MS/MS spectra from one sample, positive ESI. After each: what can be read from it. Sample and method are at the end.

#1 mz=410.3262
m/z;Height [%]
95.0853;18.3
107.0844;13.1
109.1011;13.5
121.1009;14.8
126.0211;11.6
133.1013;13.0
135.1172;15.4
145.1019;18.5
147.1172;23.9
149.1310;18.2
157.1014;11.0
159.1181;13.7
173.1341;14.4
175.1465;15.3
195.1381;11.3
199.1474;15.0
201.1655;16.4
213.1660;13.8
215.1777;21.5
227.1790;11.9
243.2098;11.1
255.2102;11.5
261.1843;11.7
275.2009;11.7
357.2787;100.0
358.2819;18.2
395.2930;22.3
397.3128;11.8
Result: Composition C24H44NO4+; not identified further. This scan alone may not settle the call. Retention 6.5 min.

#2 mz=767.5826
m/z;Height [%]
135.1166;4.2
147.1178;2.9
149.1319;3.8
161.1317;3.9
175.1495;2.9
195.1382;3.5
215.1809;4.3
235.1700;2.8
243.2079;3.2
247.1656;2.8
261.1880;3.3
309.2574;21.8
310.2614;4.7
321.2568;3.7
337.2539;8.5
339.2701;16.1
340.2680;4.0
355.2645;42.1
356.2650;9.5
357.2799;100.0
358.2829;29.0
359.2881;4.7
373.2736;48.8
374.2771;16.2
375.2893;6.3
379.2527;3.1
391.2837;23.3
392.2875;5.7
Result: [M+H]+ of C48H78O7; a weak lead is CC(CCC(=O)OC1CCC2(C)C(C1)CC(O)C1C2CCC2(C)C(C(C)CCC(=O)O)CCC12)C1CCC2C3C(O)CC4CC(O)CCC4(C)C3CCC12C or something close to it. Class: Steroids and steroid derivatives. Estimated probability 0.52. Retention 6.0 min.
Annotated peaks: 391.2837 C24H39O4+; 375.2893 C24H39O3+; 373.2736 C24H37O3+; 357.2799 C24H37O2+; 355.2645 C24H35O2+; 309.2574 C23H33+; 135.1166 C10H15+
Structure candidates for C48H78O7 [M+H]+, most likely first: CC(CCC(=O)OC1CCC2(C)C(CCC3C2CC(O)C2(C)C(C(C)CCC(=O)O)CCC32)C1)C1CCC2C3CCC4CC(O)CCC4(C)C3CC(O)C12C 0.10; CC(CCC(=O)OC1CCC2(C)C(C1)CC(O)C1C2CCC2(C)C(C(C)CCC(=O)O)CCC12)C1CCC2C3C(O)CC4CC(O)CCC4(C)C3CCC12C 0.10; CC(CCC(=O)O)C1CCC2C3C(O)CC4CC(OC(=O)CCC(C)C5CCC6C7CCC8CC(O)CCC8(C)C7CC(O)C56C)CCC4(C)C3CCC12C 0.04; CC(CCC(=O)OC1CCC2(C)C(CCC3C2CC(O)C2(C)C(C(C)CCC(=O)O)CCC32)C1)C1CCC2C3C(O)CC4CC(O)CCC4(C)C3CCC12C 0.03; other 0.73

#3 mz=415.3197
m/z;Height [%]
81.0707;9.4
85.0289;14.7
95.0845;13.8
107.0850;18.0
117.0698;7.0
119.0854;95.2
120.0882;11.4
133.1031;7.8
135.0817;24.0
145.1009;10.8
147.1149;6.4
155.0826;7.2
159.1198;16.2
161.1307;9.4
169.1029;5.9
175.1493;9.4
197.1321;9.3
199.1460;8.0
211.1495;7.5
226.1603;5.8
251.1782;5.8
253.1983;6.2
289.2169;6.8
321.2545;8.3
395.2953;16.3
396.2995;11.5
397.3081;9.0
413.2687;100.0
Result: Composition C27H43O3+; not identified further. This scan alone may not settle the call. Retention 6.2 min.

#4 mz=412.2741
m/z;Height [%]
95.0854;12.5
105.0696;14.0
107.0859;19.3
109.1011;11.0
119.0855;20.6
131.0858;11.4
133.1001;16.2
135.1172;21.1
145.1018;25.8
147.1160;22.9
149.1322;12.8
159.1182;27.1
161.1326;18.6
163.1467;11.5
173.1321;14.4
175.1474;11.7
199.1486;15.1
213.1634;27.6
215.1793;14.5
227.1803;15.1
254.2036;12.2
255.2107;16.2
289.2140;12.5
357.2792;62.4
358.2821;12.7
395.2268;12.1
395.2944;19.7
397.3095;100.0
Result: Fragments with one fitting formula: 173.1321 C13H17+, 161.1326 C12H17+, 149.1322 C11H17+, 135.1172 C10H15+, 131.0858 C10H11+, 119.0855 C9H11+, 109.1011 C8H13+, 107.0859 C8H11+, 105.0696 C8H9+, 95.0854 C7H11+. Retention 6.4 min.

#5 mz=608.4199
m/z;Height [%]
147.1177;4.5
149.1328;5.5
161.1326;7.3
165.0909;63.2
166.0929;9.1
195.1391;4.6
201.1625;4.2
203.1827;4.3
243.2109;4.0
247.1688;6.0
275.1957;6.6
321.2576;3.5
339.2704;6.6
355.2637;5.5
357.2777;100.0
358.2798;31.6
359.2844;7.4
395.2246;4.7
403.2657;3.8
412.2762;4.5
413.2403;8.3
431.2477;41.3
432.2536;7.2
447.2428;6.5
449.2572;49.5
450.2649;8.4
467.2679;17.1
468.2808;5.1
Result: Fragments with one fitting formula: 161.1326 C12H17+, 149.1328 C11H17+. Retention 6.4 min.

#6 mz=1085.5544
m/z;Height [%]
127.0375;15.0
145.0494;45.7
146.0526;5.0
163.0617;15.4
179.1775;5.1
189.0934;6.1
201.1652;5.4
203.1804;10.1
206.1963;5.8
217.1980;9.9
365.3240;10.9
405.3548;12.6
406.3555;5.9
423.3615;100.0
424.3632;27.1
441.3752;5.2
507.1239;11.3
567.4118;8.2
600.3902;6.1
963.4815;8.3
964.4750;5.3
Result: [M+H]+ of C54H84O22; a weak lead is CC1=C(O)C(=O)CC(OC2CC(C)(C)CC3C4=CCC5C6(C)CCC(OC7OC(C(=O)O)C(O)C(O)C7OC7OC(CO)C(O)C(O)C7OC7OC(CO)C(O)C(O)C7O)C(C)(CO)C6CCC5(C)C4(C)CCC23C)O1 or something close to it. This scan alone may not settle the call. Estimated probability 0.63. Retention 5.9 min.
Annotated peaks: 963.4815 C46H75O21+; 507.1239 C34H19O5+; 423.3615 C30H47O+; 203.1804 C15H23+; 145.0494 C6H9O4+
Structure candidates for C54H84O22 [M+H]+, most likely first: CC1=C(O)C(=O)CC(OC2CC(C)(C)CC3C4=CCC5C6(C)CCC(OC7OC(C(=O)O)C(O)C(O)C7OC7OC(CO)C(O)C(O)C7OC7OC(CO)C(O)C(O)C7O)C(C)(CO)C6CCC5(C)C4(C)CCC23C)O1 0.63; other 0.37

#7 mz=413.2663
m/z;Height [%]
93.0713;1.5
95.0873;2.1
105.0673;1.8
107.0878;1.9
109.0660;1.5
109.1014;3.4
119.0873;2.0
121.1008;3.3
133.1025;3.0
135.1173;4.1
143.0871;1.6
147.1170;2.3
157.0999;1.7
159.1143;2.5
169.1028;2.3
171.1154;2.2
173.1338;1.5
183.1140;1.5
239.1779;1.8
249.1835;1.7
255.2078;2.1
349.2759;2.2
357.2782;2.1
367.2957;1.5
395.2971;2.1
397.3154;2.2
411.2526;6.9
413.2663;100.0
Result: C24H38NaO4+; most likely C24H38O4 as [M+Na]+. No structure assigned. Retention 5.9 min.

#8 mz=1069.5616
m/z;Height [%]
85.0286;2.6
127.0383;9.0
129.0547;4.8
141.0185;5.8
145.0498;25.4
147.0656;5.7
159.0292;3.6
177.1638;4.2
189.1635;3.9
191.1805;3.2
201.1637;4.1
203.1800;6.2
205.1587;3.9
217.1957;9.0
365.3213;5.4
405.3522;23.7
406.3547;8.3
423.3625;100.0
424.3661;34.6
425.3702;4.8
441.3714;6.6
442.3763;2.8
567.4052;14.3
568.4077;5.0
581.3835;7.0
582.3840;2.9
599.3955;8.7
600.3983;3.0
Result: [M+H]+ of C54H84O21; probably Soyasaponin bg, CC1=C(O)C(=O)CC(OC2CC(C)(C)CC3C4=CCC5C6(C)CCC(OC7OC(C(=O)O)C(O)C(O)C7OC7OC(CO)C(O)C(O)C7OC7OC(C)C(O)C(O)C7O)C(C)(CO)C6CCC5(C)C4(C)CCC23C)O1 or a near isomer. Estimated probability 0.72. Retention 6.0 min.
Annotated peaks: 599.3955 C36H55O7+; 423.3625 C30H47O+; 405.3522 C30H45+; 365.3213 C27H41+; 217.1957 C16H25+; 203.1800 C15H23+; 201.1637 C15H21+; 177.1638 C13H21+; 147.0656 C6H11O4+; 145.0498 C6H9O4+; 141.0185 C6H5O4+; 129.0547 C6H9O3+; 127.0383 C6H7O3+
Structure candidates for C54H84O21 [M+H]+, most likely first: Soyasaponin bg, CC1=C(O)C(=O)CC(OC2CC(C)(C)CC3C4=CCC5C6(C)CCC(OC7OC(C(=O)O)C(O)C(O)C7OC7OC(CO)C(O)C(O)C7OC7OC(C)C(O)C(O)C7O)C(C)(CO)C6CCC5(C)C4(C)CCC23C)O1 0.72; other 0.28

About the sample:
Sample origin: Acinonyx jubatus
Mass spectrometer: maXis
Study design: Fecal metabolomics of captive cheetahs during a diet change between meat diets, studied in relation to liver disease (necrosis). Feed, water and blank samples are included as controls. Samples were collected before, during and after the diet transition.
Sample metadata: method: C18 positive ESI maXis; treatment: diet change to new meat diet; material: feces; health: unhealthy; time: Pre-transition
Title: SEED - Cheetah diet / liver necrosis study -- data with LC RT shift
